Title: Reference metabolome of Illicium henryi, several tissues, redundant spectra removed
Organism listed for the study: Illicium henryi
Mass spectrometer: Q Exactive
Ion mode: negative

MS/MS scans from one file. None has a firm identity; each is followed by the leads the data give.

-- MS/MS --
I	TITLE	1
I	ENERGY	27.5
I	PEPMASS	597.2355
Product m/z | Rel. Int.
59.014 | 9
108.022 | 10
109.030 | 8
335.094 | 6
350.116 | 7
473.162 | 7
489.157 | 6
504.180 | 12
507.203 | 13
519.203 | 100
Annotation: Tentatively Spathulatol, COc1cc(C2Oc3c(OC)cc4c(c3C2CO)C(c2ccc(O)c(OC)c2)C(CO)C(CO)C4)ccc1O or a related isomer (C30H34O9, [M+CH3COO]-).
Ranked candidates for C30H34O9 [M+CH3COO]-: Spathulatol, COc1cc(C2Oc3c(OC)cc4c(c3C2CO)C(c2ccc(O)c(OC)c2)C(CO)C(CO)C4)ccc1O, p=35%; something else, p=65%
Peaks: 59.014 = C2H3O2-; 109.030 = C6H5O2-; 335.094 = C20H15O5-; 504.180 = C29H28O8-•; 507.203 = C29H31O8- (loss of C3H6O3); 519.203 = C30H31O8- (loss of C2H6O3)

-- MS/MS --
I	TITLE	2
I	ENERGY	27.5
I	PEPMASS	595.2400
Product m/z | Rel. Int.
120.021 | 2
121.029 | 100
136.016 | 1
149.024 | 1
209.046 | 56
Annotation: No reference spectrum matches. Tentative formulas, best first: C29H39O13- (score 0.86, explains 100%). If right, neutral C29H40O13, [M-H]-. If C29H39O13-: assigned ions: 209.046 C10H9O5-, 121.029 C7H5O2-.

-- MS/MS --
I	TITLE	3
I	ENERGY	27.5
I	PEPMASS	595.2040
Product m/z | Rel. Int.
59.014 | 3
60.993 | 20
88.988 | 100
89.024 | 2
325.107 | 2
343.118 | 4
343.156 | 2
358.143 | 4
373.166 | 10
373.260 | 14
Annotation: Best ion formula, uncertain: C28H35O14-.
Peaks: 60.993 = CHO3-; 88.988 = C2HO4-; 373.166 = C21H25O6-

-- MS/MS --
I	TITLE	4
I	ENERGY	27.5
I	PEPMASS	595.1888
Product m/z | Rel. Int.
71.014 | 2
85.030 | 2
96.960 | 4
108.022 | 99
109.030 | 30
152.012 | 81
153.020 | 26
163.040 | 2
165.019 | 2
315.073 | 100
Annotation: Best ion formula, uncertain: C24H35O17-.
Ranked candidates for C24H36O17 [M-H]-: OCC1OC(OC2C(CO)OC(OC3C(CO)OC(Oc4ccc(O)cc4)C(O)C3O)C(O)C2O)C(O)C(O)C1O, p=11%; something else, p=89%
Peaks: 108.022 = C6H4O2-•; 109.030 = C6H5O2-; 152.012 = C7H4O4-•; 153.020 = C7H5O4-; 315.073 = C13H15O9-

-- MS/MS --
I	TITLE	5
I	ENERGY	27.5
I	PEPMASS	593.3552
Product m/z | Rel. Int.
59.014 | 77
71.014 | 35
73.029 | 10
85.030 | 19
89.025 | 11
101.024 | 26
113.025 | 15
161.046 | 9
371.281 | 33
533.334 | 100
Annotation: Best ion formula, uncertain: C29H53O12-.
Peaks: 59.014 = C2H3O2-; 71.014 = C3H3O2-; 73.029 = C3H5O2-; 85.030 = C4H5O2-; 89.025 = C3H5O3-; 101.024 = C4H5O3-; 113.025 = C5H5O3-; 161.046 = C6H9O5-; 371.281 = C21H39O5-; 533.334 = C27H49O10- (loss of C2H4O2)

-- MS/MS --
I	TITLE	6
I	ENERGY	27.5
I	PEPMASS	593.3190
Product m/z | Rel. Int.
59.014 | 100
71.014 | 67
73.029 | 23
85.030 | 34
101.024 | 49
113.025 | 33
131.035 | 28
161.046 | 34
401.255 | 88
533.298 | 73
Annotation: Ion C28H49O13-, likely [M+CH3COO]- of C26H46O11; structure open.
Ranked candidates for C26H46O11 [M+CH3COO]-: CC1(O)CCCC2(C)CCC(C(C)(C)OC3OC(COC4OCC(O)(CO)C4O)C(O)C(O)C3O)CC12, p=7%; CC(C)(O)C1CCC2(C)CCCC(C)(OC3OC(COC4OCC(O)C(O)C4O)C(O)C(O)C3O)C2C1 (in silico), p=3%; something else, p=90%
Peaks: 59.014 = C2H3O2-; 71.014 = C3H3O2-; 73.029 = C3H5O2-; 85.030 = C4H5O2-; 101.024 = C4H5O3-; 113.025 = C5H5O3-; 131.035 = C5H7O4-; 161.046 = C6H9O5-; 401.255 = C21H37O7-; 533.298 = C26H45O11- (loss of C2H4O2)

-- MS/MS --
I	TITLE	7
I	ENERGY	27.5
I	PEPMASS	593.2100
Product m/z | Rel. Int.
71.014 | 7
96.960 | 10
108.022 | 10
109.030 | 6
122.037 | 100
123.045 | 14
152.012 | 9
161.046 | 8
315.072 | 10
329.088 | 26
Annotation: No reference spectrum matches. Tentative formulas, best first: C25H37O16- (score 0.62, explains 95%). If C25H37O16-: fragment formulas: 329.088 C14H17O9-, 315.072 C13H15O9-, 161.046 C6H9O5-, 123.045 C7H7O2-, 109.030 C6H5O2-, 71.014 C3H3O2-.

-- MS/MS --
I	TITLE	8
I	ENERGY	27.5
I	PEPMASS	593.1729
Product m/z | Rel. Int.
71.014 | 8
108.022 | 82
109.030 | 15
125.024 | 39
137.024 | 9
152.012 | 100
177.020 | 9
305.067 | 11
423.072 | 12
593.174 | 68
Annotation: Ion C24H33O17-, likely [M-H]- of C24H34O17; structure open.
Peaks: 71.014 = C3H3O2-; 108.022 = C6H4O2-•; 109.030 = C6H5O2-; 125.024 = C6H5O3-; 137.024 = C7H5O3-; 152.012 = C7H4O4-•; 177.020 = C9H5O4-; 305.067 = C15H13O7-; 593.174 = precursor

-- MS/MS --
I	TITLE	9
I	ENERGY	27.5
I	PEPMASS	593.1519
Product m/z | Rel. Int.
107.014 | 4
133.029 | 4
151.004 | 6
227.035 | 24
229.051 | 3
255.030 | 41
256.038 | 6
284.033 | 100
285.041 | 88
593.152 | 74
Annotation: Tentatively kaempferol-3-O-rutinoside, CC1OC(OCC2OC(Oc3c(-c4ccc(O)cc4)oc4cc(O)cc(O)c4c3=O)C(O)C(O)C2O)C(O)C(O)C1O or a related isomer (C27H30O15, [M-H]-). Class: Flavonoids.
Ranked candidates for C27H30O15 [M-H]-: kaempferol-3-O-rutinoside, CC1OC(OCC2OC(Oc3c(-c4ccc(O)cc4)oc4cc(O)cc(O)c4c3=O)C(O)C(O)C2O)C(O)C(O)C1O, p=67%; Kaempferol-3-O-glucoside-3''-rhamnoside, CC1OC(OC2C(O)C(CO)OC(Oc3c(-c4ccc(O)cc4)oc4cc(O)cc(O)c4c3=O)C2O)C(O)C(O)C1O, p=3%; Kaempferol-7-O-neohesperidoside, CC1OC(OC2C(Oc3c(-c4ccc(O)cc4)oc4cc(O)cc(O)c4c3=O)OC(CO)C(O)C2O)C(O)C(O)C1O, p=3%; something else, p=27%
Peaks: 133.029 = C8H5O2-; 227.035 = C13H7O4-; 284.033 = C15H8O6-•; 285.041 = C15H9O6-; 593.152 = precursor

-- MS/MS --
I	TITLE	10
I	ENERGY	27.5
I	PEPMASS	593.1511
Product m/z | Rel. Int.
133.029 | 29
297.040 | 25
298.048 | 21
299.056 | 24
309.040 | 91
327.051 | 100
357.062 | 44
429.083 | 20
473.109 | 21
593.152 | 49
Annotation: Tentatively Orientin 2''-O-rhamnoside, CC1OC(OC2C(c3c(O)cc(O)c4c(=O)cc(-c5ccc(O)c(O)c5)oc34)OC(CO)C(O)C2O)C(O)C(O)C1O or a related isomer (C27H30O15, [M-H]-).
Ranked candidates for C27H30O15 [M-H]-: Orientin 2''-O-rhamnoside, CC1OC(OC2C(c3c(O)cc(O)c4c(=O)cc(-c5ccc(O)c(O)c5)oc34)OC(CO)C(O)C2O)C(O)C(O)C1O, p=38%; 2''-O-rhamnosylisoorietin, CC1OC(OC2C(c3c(O)cc4oc(-c5ccc(O)c(O)c5)cc(=O)c4c3O)OC(CO)C(O)C2O)C(O)C(O)C1O, p=8%; something else, p=54%
Peaks: 133.029 = C8H5O2-; 297.040 = C16H9O6-; 298.048 = C16H10O6-•; 299.056 = C16H11O6-; 309.040 = C17H9O6-; 327.051 = C17H11O7-; 357.062 = C18H13O8-; 429.083 = C21H17O10-; 473.109 = C23H21O11-; 593.152 = precursor

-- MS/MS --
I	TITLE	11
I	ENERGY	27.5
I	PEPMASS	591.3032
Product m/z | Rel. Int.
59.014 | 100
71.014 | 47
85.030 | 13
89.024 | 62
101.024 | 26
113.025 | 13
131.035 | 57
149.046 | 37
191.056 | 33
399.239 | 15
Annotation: Ion C28H47O13-, likely [M+CH3COO]- of C26H44O11; structure open.
Peaks: 59.014 = C2H3O2-; 71.014 = C3H3O2-; 85.030 = C4H5O2-; 89.024 = C3H5O3-; 101.024 = C4H5O3-; 113.025 = C5H5O3-; 131.035 = C5H7O4-; 149.046 = C5H9O5-; 191.056 = C7H11O6-; 399.239 = C21H35O7-

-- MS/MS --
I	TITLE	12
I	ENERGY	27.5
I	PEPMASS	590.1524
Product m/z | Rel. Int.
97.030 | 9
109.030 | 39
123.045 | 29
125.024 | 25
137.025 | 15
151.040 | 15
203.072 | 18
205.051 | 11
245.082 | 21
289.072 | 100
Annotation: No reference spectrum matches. Tentative formulas, best first: C27H28NO14- (score 0.78, explains 100%). If right, neutral C27H29NO14, [M-H]-. If C27H28NO14-: peaks explained: 289.072 C15H13O6-, 245.082 C14H13O4-, 205.051 C11H9O4-, 203.072 C12H11O3-, 151.040 C8H7O3-, 137.025 C7H5O3-, 125.024 C6H5O3-, 123.045 C7H7O2-, 109.030 C6H5O2-, 97.030 C5H5O2-.

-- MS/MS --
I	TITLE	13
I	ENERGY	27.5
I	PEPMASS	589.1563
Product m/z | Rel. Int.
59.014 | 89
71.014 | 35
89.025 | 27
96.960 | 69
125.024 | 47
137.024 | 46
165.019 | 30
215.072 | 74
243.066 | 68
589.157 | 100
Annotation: Ion C28H29O14-, likely [M-H]- of C28H30O14; structure open.
Peaks: 59.014 = C2H3O2-; 71.014 = C3H3O2-; 89.025 = C3H5O3-; 125.024 = C6H5O3-; 137.024 = C7H5O3-; 165.019 = C8H5O4-; 215.072 = C13H11O3-; 243.066 = C14H11O4-; 589.157 = precursor

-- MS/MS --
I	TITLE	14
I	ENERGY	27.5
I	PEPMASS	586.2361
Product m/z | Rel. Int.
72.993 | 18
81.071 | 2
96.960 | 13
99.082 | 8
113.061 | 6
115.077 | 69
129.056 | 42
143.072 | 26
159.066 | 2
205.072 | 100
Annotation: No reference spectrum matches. Formula: undetermined. Small ions: 143.072 C7H11O3-, 129.056 C6H9O3-, 115.077 C6H11O2-, 113.061 C6H9O2-, 99.082 C6H11O-, 72.993 C2HO3-.

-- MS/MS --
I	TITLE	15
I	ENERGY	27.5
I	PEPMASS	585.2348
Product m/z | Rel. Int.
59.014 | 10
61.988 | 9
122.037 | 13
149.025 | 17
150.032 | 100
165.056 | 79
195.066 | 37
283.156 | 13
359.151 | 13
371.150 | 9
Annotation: Tentatively COc1cc(C(O)C(CO)Oc2c(OC)cc(C3Oc4c(OC)cc(CCCO)cc4C3CO)cc2OC)ccc1O or a related isomer (C31H38O11, [M-H]-).
Ranked candidates for C31H38O11 [M-H]-: COc1cc(C(O)C(CO)Oc2c(OC)cc(C3Oc4c(OC)cc(CCCO)cc4C3CO)cc2OC)ccc1O, p=28%; something else, p=72%
Peaks: 59.014 = C2H3O2-; 122.037 = C7H6O2-•; 149.025 = C8H5O3-; 150.032 = C8H6O3-•; 165.056 = C9H9O3-; 195.066 = C10H11O4-; 283.156 = C15H23O5-; 359.151 = C20H23O6-; 371.150 = C21H23O6-

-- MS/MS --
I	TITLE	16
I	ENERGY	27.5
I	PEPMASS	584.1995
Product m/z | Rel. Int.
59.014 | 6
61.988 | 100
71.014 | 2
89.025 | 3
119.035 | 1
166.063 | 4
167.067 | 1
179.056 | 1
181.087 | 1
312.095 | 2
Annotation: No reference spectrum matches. Formula: undetermined. Small ions: 59.014 C2H3O2-.

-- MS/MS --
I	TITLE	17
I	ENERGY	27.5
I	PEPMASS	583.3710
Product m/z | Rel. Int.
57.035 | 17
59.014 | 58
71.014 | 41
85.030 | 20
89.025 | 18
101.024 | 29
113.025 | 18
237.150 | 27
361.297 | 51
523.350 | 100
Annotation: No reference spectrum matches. Tentative formulas, best first: C29H51N4O8- (score 0.65, explains 100%); C28H55O12- (score 0.35, explains 98%). If right, neutral C29H52N4O8, [M-H]-. If C29H51N4O8-: main product ions: 523.350 C27H47N4O6-, 237.150 C14H21O3-, 113.025 C5H5O3-, 101.024 C4H5O3-, 89.025 C3H5O3-, 85.030 C4H5O2-, 71.014 C3H3O2-, 59.014 C2H3O2-, 57.035 C3H5O-. Losses from the precursor: C2H4O2 to 523.350.

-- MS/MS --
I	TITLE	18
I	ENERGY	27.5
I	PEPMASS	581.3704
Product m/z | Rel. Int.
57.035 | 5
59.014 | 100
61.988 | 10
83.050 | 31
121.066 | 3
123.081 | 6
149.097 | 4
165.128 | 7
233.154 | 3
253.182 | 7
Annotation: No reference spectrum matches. Tentative formulas, best first: C33H49N4O5- (score 0.23, explains 95%). Small ions: 123.081 C8H11O-, 83.050 C5H7O-, 59.014 C2H3O2-.

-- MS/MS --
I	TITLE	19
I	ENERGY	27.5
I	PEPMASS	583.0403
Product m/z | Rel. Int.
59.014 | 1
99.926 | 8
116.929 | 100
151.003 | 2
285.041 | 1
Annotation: Likely inorganic or metal-containing ion.

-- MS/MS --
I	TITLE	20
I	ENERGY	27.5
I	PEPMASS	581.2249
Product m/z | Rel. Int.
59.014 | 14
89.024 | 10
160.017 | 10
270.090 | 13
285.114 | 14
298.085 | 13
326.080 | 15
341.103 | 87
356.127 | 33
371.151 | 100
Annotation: Ion C28H37O13-, likely [M+HCOO]- of C27H36O11; structure open.
Ranked candidates for C27H36O11 [M+HCOO]-: COc1cc(C2Oc3c(OC)cc(CCCO)cc3C2COC2OC(C)C(O)C(O)C2O)cc(OC)c1O, p=19%; COc1cc(C2Oc3c(OC)cc(CCCCO)cc3C2COC2OCC(O)C(O)C2O)cc(OC)c1O (in silico), p=9%; something else, p=72%
Peaks: 59.014 = C2H3O2-; 89.024 = C3H5O3-; 270.090 = C16H14O4-•; 285.114 = C17H17O4-; 298.085 = C17H14O5-•; 326.080 = C18H14O6-•; 341.103 = C19H17O6-; 356.127 = C20H20O6-•; 371.151 = C21H23O6-

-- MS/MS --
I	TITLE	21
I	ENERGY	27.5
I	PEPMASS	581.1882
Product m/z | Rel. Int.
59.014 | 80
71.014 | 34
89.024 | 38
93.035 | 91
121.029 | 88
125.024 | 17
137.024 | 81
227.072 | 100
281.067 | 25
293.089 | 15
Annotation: Ion C27H33O14-, likely [M+CH3COO]- of C25H30O12; structure open.
Peaks: 59.014 = C2H3O2-; 71.014 = C3H3O2-; 89.024 = C3H5O3-; 93.035 = C6H5O-; 121.029 = C7H5O2-; 125.024 = C6H5O3-; 137.024 = C7H5O3-; 227.072 = C14H11O3-; 281.067 = C13H13O7-; 293.089 = C11H17O9-

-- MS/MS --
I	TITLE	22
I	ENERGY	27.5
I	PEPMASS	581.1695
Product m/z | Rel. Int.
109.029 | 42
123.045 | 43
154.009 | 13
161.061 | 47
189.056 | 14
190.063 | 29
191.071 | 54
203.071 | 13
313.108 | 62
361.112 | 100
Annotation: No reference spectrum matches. Tentative formulas, best first: C27H33O12S- (score 0.22, explains 94%). Small ions: 123.045 C7H7O2-, 109.029 C6H5O2-.

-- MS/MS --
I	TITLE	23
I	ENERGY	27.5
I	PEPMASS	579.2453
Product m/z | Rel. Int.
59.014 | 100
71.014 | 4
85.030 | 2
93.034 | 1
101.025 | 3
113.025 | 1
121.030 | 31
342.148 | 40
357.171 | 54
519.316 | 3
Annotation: Ion C29H39O12-, likely [M+CH3COO]- of C27H36O10; structure open.
Ranked candidates for C27H36O10 [M+CH3COO]-: COc1ccc(CC2COCC2Cc2ccc(OC3OC(CO)C(O)C(O)C3O)c(OC)c2)cc1OC (in silico), p=14%; something else, p=86%
Peaks: 59.014 = C2H3O2-; 121.030 = C7H5O2-; 342.148 = C20H22O5-•; 357.171 = C21H25O5-

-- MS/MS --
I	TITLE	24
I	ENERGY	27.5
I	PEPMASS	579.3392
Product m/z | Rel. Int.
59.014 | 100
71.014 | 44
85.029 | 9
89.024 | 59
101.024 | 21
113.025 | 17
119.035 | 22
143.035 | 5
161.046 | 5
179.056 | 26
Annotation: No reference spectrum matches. Tentative formulas, best first: C28H51O12- (score 0.88, explains 100%). If C28H51O12-: fragment formulas: 179.056 C6H11O6-, 161.046 C6H9O5-, 143.035 C6H7O4-, 119.035 C4H7O4-, 113.025 C5H5O3-, 101.024 C4H5O3-, 89.024 C3H5O3-, 85.029 C4H5O2-, 71.014 C3H3O2-, 59.014 C2H3O2-.

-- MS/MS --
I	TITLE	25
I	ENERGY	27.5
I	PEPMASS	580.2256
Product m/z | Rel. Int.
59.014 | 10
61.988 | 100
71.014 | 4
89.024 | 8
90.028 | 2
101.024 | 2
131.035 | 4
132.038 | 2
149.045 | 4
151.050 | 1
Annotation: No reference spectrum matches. Formula: undetermined. Small ions: 89.024 C3H5O3-, 59.014 C2H3O2-.

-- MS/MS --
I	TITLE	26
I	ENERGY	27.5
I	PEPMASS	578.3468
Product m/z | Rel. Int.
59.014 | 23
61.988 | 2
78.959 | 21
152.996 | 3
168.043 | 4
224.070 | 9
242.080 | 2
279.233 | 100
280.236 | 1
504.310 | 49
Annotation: Tentatively the lipid LPC 18:2 (C26H50NO7P, [M+CH3COO]-).
Peaks: 59.014 = C2H3O2-; 78.959 = O3P-; 224.070 = C7H15NO5P-; 279.233 = C18H31O2-; 504.310 = C25H47NO7P- (loss of C3H6O2)

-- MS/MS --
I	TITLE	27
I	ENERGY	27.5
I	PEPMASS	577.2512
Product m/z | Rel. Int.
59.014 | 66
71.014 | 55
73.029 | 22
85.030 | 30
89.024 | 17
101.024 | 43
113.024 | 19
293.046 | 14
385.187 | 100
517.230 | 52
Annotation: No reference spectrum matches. Tentative formulas, best first: C26H41O14- (score 0.78, explains 94%); C27H37N4O10- (score 0.12, explains 94%). If right, neutral C25H40O12, [M+HCOO]-. If C26H41O14-: main product ions: 517.230 C24H37O12-, 385.187 C19H29O8-, 293.046 C17H9O5-, 113.024 C5H5O3-, 101.024 C4H5O3-, 89.024 C3H5O3-, 85.030 C4H5O2-, 73.029 C3H5O2-, 71.014 C3H3O2-, 59.014 C2H3O2-. Losses from the precursor: C2H4O2 to 517.230.

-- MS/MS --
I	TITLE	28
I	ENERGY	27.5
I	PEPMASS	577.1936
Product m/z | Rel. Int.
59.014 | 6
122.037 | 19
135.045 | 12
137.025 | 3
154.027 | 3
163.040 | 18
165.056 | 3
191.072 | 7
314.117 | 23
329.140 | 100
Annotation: Best ion formula, uncertain: C28H33O13-.
Peaks: 59.014 = C2H3O2-; 122.037 = C7H6O2-•; 135.045 = C8H7O2-; 163.040 = C9H7O3-; 191.072 = C11H11O3-; 314.117 = C18H18O5-•; 329.140 = C19H21O5-

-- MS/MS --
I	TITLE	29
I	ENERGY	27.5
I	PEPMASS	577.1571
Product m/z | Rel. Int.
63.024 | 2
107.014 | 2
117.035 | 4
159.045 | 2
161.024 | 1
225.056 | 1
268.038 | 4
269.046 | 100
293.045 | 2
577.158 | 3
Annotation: Tentatively Rhoifolin, CC1OC(OC2C(Oc3cc(O)c4c(=O)cc(-c5ccc(O)cc5)oc4c3)OC(CO)C(O)C2O)C(O)C(O)C1O or a related isomer (C27H30O14, [M-H]-). Class: Flavonoids.
Ranked candidates for C27H30O14 [M-H]-: Rhoifolin, CC1OC(OC2C(Oc3cc(O)c4c(=O)cc(-c5ccc(O)cc5)oc4c3)OC(CO)C(O)C2O)C(O)C(O)C1O, p=59%; Isorhoifolin, CC1OC(OCC2OC(Oc3cc(O)c4c(=O)cc(-c5ccc(O)cc5)oc4c3)C(O)C(O)C2O)C(O)C(O)C1O, p=8%; Apigenin 5-O-neohesperidoside, CC1OC(OC2C(Oc3cc(O)cc4oc(-c5ccc(O)cc5)cc(=O)c34)OC(CO)C(O)C2O)C(O)C(O)C1O, p=6%; CC1OC(Oc2cc(O)c3c(=O)cc(-c4ccc(O)cc4)oc3c2)C(OC2OC(CO)C(O)C(O)C2O)C(O)C1O, p=3%; something else, p=24%
Peaks: 269.046 = C15H9O5-; 577.158 = precursor

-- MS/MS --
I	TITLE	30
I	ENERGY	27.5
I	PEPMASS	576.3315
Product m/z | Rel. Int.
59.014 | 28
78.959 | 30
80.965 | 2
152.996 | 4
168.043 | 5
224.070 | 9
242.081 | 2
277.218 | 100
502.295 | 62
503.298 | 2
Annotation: Ion C28H51NO9P-, likely [M+CH3COO]- of C26H48NO7P; structure open.
Peaks: 59.014 = C2H3O2-; 78.959 = O3P-; 152.996 = C3H6O5P-; 168.043 = C4H11NO4P-; 224.070 = C7H15NO5P-; 277.218 = C18H29O2-; 502.295 = C25H45NO7P- (loss of C3H6O2)

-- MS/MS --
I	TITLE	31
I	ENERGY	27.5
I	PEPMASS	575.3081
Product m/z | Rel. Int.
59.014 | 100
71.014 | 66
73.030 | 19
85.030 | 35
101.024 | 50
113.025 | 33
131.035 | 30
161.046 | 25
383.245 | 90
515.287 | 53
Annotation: Ion C28H47O12-, likely [M+CH3COO]- of C26H44O10; structure open.
Peaks: 59.014 = C2H3O2-; 71.014 = C3H3O2-; 73.030 = C3H5O2-; 85.030 = C4H5O2-; 101.024 = C4H5O3-; 113.025 = C5H5O3-; 131.035 = C5H7O4-; 161.046 = C6H9O5-; 383.245 = C21H35O6-; 515.287 = C26H43O10- (loss of C2H4O2)

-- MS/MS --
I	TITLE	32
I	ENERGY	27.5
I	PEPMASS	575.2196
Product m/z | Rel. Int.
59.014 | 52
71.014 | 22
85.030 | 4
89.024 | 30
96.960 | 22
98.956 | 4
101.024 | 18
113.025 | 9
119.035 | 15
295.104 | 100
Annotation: Best ion formula, uncertain: C22H39O17-.
Peaks: 59.014 = C2H3O2-; 71.014 = C3H3O2-; 89.024 = C3H5O3-; 101.024 = C4H5O3-; 113.025 = C5H5O3-; 119.035 = C4H7O4-; 295.104 = C11H19O9-

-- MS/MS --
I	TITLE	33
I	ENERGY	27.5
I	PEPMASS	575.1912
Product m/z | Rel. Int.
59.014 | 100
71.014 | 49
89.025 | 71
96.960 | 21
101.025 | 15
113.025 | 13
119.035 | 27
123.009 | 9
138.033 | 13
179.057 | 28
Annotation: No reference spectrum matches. Formula: undetermined. Small ions: 119.035 C4H7O4-, 113.025 C5H5O3-, 101.025 C4H5O3-, 89.025 C3H5O3-, 71.014 C3H3O2-, 59.014 C2H3O2-. Possible markers: 89.025 (lactate).

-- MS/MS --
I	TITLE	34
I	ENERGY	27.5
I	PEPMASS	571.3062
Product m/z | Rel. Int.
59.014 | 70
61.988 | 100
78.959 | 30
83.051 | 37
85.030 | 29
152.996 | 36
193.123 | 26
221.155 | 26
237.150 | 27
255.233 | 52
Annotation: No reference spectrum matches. Formula: undetermined. Small ions: 85.030 C4H5O2-, 83.051 C5H7O-, 59.014 C2H3O2-.
